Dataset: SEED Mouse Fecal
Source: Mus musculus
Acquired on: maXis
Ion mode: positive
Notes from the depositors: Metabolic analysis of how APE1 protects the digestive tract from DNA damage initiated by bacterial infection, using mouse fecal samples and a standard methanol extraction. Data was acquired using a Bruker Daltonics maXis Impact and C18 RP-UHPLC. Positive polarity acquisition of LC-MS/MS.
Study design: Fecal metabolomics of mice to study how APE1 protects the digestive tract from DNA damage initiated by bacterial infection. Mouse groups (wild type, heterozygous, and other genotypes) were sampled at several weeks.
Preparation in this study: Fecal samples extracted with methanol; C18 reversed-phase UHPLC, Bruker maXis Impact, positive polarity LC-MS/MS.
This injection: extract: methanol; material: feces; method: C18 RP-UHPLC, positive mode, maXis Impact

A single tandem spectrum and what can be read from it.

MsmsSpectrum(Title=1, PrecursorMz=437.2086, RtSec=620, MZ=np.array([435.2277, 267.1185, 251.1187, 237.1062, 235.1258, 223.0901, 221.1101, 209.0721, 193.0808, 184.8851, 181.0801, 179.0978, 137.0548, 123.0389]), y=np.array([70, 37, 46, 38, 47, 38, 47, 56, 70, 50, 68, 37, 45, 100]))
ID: Best ion formula, uncertain: C21H34NaO8+. This scan alone may not settle the call. Some main peaks are unassigned, so the spectrum may be mixed.
